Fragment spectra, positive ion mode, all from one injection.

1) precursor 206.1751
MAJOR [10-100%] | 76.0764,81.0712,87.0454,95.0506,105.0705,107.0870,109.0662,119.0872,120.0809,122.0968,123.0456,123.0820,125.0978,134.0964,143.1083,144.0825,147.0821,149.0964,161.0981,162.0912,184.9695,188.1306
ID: Tentative composition C10H24NO3+. This scan alone may not settle the call. Much of the strong signal is not assigned to this ion. It comes off at 0.8 min.

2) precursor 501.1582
MAJOR [10-100%] | 317.0840 [C11H18NaO9+],501.1576 [C20H30NaO13+ (precursor)]
MINOR [0-10%] | 137.0596 [C8H9O2+],140.0683,173.0444,206.0578 [C11H10O4+•],207.0652 [C11H11O4+],225.1127 [C12H17O4+],229.0711 [C10H13O6+],299.1512,318.0923,319.0943,349.4271,369.1216
ID: [M+Na]+ of C20H30O13; a weak lead is COc1cc(OC)c(OC2OC(COC3OCC(O)(CO)C3O)C(O)C(O)C2O)c(OC)c1 or something close to it. Class: Organooxygen compounds. It comes off at 0.8 min.

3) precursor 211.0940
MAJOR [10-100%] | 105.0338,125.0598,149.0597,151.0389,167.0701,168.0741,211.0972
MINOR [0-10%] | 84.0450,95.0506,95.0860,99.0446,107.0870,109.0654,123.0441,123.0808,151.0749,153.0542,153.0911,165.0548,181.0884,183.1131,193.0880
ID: By mass alone: 99.0446 C5H7O2+, 95.0860 C7H11+. No formula scored well. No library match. It comes off at 0.7 min.

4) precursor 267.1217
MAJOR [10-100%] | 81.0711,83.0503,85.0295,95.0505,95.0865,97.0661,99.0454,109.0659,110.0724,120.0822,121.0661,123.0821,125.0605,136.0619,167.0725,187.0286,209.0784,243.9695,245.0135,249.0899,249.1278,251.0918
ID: By mass alone: 136.0619 C5H6N5+. Commonly read as 136.0619 (protonated adenine), though other structures fit. No formula scored well. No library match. It comes off at 0.8 min.

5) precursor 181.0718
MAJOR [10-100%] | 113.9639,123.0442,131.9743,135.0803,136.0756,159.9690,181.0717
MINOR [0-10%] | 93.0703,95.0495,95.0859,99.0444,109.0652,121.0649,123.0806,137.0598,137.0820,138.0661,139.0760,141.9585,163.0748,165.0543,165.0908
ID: Tentative composition C7H9N4O2+. It comes off at 0.7 min.

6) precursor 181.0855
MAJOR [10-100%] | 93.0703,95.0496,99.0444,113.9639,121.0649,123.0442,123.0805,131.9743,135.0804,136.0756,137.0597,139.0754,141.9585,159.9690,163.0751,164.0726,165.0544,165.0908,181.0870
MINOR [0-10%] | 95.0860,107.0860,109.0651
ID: Tentative composition C10H13O3+. It comes off at 0.8 min.

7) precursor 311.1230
MAJOR [10-100%] | 84.0450 [C4H6NO+],136.0757 [C8H10NO+],139.0504 [C6H7N2O2+],151.0393 [C8H7O3+],165.0545 [C9H9O3+],180.0880,182.0811 [C9H12NO3+],266.1504,311.1202 [C14H19N2O6+ (precursor)]
MINOR [0-10%] | 95.0503,109.0658,110.0730,119.0504,121.0413,123.0452,130.0516,156.0789,181.0928,202.0882,264.1745,293.1175
ID: Tentative composition C14H19N2O6+. It comes off at 0.7 min.

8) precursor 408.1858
MAJOR [10-100%] | 167.0702 [C9H11O3+],168.0735,211.0964 [C11H15O4+],229.1070 [C11H17O5+]
MINOR [0-10%] | 188.0733,193.0860 [C11H13O3+]
ID: [M+NH4]+ of C17H26O10; a weak lead is COc1cc(CC(O)CO)cc(OC)c1OC1OC(CO)C(O)C(O)C1O or something close to it. It comes off at 0.9 min.
Possible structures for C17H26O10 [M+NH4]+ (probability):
- COc1cc(CC(O)CO)cc(OC)c1OC1OC(CO)C(O)C(O)C1O: 53%
- Todatriol glucoside, COc1cc(CC(O)COC2OC(CO)C(O)C(O)C2O)cc(O)c1OC: 10%
- COc1cc(CC(O)COC2OC(CO)C(O)C(O)C2O)cc(OC)c1O: 6%
- not listed: 31%

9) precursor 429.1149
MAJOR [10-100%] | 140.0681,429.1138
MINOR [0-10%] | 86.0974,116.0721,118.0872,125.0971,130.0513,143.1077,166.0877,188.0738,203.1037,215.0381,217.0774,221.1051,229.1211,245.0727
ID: Ion formula C17H26KO10+; adduct and structure open. Another ion of the same compound would help confirm this. Much of the strong signal is not assigned to this ion. It comes off at 0.9 min.

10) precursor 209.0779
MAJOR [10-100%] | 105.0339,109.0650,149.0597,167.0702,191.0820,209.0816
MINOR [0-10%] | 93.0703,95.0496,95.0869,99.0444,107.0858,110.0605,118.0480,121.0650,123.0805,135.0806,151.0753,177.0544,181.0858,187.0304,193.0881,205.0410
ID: By mass alone: 109.0650 C7H9O+, 107.0858 C8H11+, 99.0444 C5H7O2+, 95.0496 C6H7O+, 93.0703 C7H9+. No formula scored well. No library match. It comes off at 0.9 min.

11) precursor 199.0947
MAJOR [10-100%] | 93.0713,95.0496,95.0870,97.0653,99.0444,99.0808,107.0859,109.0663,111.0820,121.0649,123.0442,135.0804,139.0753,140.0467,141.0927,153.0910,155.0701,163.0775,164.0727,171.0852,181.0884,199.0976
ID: By mass alone: 155.0701 C8H11O3+, 135.0804 C9H11O+, 123.0442 C7H7O2+, 121.0649 C8H9O+, 99.0808 C6H11O+. No formula scored well. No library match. It comes off at 0.9 min.

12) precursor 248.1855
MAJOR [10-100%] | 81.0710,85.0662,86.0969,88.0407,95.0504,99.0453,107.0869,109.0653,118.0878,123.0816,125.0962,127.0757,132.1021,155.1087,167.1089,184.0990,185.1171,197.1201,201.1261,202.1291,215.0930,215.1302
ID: Tentative composition C12H26NO4+. This scan alone may not settle the call. It comes off at 0.8 min.

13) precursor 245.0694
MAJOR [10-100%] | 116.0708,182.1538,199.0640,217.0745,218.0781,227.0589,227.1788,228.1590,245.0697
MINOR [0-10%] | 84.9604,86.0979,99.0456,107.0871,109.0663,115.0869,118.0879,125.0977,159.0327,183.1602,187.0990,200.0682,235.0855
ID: Likely metal adduct ion. This scan alone may not settle the call. It comes off at 0.9 min.

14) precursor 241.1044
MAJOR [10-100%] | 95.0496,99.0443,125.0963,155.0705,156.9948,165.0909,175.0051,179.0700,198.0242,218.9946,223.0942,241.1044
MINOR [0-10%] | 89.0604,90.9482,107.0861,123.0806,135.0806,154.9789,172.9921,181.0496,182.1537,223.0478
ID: Tentative composition C10H18NaO5+. This spectrum alone may not be enough to confirm it. It comes off at 0.9 min.

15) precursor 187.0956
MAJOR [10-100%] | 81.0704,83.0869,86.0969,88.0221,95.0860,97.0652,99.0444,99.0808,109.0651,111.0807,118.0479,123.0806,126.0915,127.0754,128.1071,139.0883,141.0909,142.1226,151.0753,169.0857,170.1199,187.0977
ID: Losses from the precursor: H2O to 169.0857, 2 H2O to 151.0753, CH2O2 to 141.0909, C2H4O2 to 127.0754. By mass alone: 141.0909 C8H13O2+, 127.0754 C7H11O2+, 126.0915 C7H12NO+, 111.0807 C7H11O+, 109.0651 C7H9O+, 99.0808 C6H11O+, 99.0444 C5H7O2+, 97.0652 C6H9O+, 95.0860 C7H11+, 81.0704 C6H9+. No formula scored well. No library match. It comes off at 0.8 min.

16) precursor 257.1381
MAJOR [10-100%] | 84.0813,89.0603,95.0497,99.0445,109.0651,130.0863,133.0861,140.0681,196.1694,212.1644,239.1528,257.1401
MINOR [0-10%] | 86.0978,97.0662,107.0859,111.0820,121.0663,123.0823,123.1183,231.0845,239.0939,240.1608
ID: By mass alone: 133.0861 C6H13O3+, 109.0651 C7H9O+, 107.0859 C8H11+, 99.0445 C5H7O2+, 95.0497 C6H7O+, 89.0603 C4H9O2+, 84.0813 C5H10N+. Commonly read as 133.0861 (polyethylene glycol unit), 89.0603 (polyethylene glycol unit), 84.0813 (lysine or pipecolate immonium), though other structures fit. No formula scored well. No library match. It comes off at 0.9 min.

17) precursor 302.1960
MAJOR [10-100%] | 86.0970 [C5H12N+],102.0917 [C5H12NO+],123.0442 [C7H7O2+],123.1170 [C9H15+],139.0391 [C7H7O3+],147.0440 [C9H7O2+],151.0389 [C8H7O3+],302.1957 [C15H28NO5+ (precursor)]
MINOR [0-10%] | 81.0705 [C6H9+],84.0813 [C5H10N+],103.0962,128.1087,132.1034,137.0597 [C8H9O2+],152.0425,159.1125,163.0388 [C9H7O3+],165.0568,181.0520,185.1675,193.0498,285.0800
ID: Tentatively CC1(C)CC(OC(=O)CCC(=O)O)CC(C)(C)N1CCO (C15H27NO5, [M+H]+). It comes off at 0.9 min.
Possible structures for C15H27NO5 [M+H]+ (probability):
- CC1(C)CC(OC(=O)CCC(=O)O)CC(C)(C)N1CCO: 70%
- not listed: 30%

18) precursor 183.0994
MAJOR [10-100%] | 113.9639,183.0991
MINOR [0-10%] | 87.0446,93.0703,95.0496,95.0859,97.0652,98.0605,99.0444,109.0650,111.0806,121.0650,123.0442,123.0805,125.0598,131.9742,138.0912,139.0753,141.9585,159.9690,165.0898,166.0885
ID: Ion formula C6H11N6O+; adduct and structure open. Possibly formed in the source. It comes off at 0.9 min.

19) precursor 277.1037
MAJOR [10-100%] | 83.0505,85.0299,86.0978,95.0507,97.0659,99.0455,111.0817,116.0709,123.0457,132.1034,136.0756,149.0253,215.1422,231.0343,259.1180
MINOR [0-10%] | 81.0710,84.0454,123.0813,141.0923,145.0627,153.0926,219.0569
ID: By mass alone: 116.0709 C5H10NO2+. No formula scored well. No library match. It comes off at 0.7 min.

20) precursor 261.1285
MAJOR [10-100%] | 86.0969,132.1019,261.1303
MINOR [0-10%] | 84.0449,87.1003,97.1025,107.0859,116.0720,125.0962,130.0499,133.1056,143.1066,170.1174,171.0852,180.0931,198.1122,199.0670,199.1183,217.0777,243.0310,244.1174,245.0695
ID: By mass alone: 143.1066 C8H15O2+, 132.1019 C6H14NO2+, 130.0499 C5H8NO3+, 107.0859 C8H11+, 86.0969 C5H12N+, 84.0449 C4H6NO+. Commonly read as 86.0969 (leucine or isoleucine immonium), 84.0449 (glutamate or glutamine fragment), though other structures fit. No formula scored well. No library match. It comes off at 0.9 min.

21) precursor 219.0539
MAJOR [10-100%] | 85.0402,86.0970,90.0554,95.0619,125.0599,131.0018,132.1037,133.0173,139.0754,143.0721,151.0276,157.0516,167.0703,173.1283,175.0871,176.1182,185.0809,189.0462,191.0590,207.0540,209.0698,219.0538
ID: Likely iron adduct ion: FeC5H15N4O2+. This scan alone may not settle the call. It comes off at 0.7 min.

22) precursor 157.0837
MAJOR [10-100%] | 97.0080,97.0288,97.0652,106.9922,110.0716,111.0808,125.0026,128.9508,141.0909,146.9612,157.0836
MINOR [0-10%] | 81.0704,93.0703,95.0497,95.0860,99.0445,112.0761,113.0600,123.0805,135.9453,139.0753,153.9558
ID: Tentative composition C6H14NaO3+. This spectrum alone may not be enough to confirm it. It comes off at 0.7 min.

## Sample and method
Listed for the study as a whole: Homo sapiens, environmental samples
Acquired on: Orbitrap (Q-Exactive)
Study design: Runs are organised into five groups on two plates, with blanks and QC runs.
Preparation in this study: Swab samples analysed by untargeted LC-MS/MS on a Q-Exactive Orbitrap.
This injection: material: swab
Repository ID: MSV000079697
